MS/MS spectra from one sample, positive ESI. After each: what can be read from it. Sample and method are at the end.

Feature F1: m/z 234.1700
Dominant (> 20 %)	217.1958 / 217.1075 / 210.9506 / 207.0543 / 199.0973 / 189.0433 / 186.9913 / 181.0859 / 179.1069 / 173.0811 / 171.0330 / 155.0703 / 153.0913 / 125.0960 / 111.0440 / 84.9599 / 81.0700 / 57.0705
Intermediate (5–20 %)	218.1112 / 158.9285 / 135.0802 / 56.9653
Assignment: Ion formula probably C11H24NO4+. Some main peaks are unassigned, so the spectrum may be mixed. Retention 49 s.

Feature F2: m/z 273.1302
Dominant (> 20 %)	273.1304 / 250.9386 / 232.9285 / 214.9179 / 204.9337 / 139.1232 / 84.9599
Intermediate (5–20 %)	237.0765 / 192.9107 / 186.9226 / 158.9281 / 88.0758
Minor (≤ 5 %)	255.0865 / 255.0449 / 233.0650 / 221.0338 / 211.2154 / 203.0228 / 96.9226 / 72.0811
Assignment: Reads as inorganic or metal-containing ion. Retention 52 s.

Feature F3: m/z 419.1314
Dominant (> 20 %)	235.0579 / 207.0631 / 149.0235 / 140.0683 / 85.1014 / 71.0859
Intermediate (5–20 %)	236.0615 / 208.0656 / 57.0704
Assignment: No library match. No confident formula. Low-mass fragments fit 85.1014 C6H13+, 71.0859 C5H11+, 57.0704 C4H9+. Retention 55 s.

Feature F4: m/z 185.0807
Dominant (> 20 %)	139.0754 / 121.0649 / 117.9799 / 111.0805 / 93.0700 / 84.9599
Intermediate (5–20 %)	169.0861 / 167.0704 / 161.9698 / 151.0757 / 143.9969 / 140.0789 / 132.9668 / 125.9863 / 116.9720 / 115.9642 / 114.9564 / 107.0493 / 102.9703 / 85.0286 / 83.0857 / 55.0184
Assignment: Likely formula C9H12O4 ([M+H]+, ion C9H13O4+). Retention 55 s.
Annotated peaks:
- 55.0184: C3H3O+
- 83.0857: C6H11+
- 85.0286: C4H5O2+
- 93.0700: C7H9+ (C2H4O4 lost)
- 107.0493: C7H7O+ (C2H6O3 lost)
- 111.0805: C7H11O+ (C2H2O3 lost)
- 121.0649: C8H9O+ (CH2O2 + H2O lost)
- 139.0754: C8H11O2+ (CH2O2 lost)
- 167.0704: C9H11O3+ (H2O lost)

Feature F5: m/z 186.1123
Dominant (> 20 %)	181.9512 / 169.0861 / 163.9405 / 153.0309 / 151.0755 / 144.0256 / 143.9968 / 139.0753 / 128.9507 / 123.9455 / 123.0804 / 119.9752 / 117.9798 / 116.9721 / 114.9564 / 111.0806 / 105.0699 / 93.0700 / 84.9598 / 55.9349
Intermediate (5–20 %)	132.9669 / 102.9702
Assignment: The ion is C9H16NO3+. Some main peaks are unassigned, so the spectrum may be mixed. Retention 58 s.

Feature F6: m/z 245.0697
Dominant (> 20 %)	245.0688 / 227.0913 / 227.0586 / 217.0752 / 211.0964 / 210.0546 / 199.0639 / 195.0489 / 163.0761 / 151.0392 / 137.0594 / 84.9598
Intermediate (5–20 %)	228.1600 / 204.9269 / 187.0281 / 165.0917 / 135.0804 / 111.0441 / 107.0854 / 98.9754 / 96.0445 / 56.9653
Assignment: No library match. Tentative formulas, best first: C10H14ClN2O3+, score 0.11. Precursor loses H2O to 227.0586, CO to 217.0752, CH2O2 to 199.0639. Low-mass fragments fit 107.0854 C8H11+. Retention 60 s.

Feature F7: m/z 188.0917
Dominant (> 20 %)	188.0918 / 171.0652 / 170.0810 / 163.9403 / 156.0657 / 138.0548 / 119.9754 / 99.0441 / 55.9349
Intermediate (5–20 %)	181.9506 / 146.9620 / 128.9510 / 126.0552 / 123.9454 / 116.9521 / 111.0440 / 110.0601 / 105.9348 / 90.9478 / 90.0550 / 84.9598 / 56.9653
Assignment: Likely formula C8H13NO4 ([M+H]+, ion C8H14NO4+). Retention 64 s.

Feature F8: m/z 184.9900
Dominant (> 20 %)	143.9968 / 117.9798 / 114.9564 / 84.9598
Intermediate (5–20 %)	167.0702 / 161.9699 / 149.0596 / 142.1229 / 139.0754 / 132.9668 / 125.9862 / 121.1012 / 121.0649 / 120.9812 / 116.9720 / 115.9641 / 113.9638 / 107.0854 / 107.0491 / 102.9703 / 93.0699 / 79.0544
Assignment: Reads as inorganic or metal-containing ion. Retention 67 s.

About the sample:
Mass spectrometer: Q Exactive
Study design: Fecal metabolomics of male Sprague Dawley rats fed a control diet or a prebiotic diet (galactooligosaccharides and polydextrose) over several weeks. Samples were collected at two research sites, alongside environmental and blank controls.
Material: bedding
Run type: medium control
Data set: ONR RatStudy
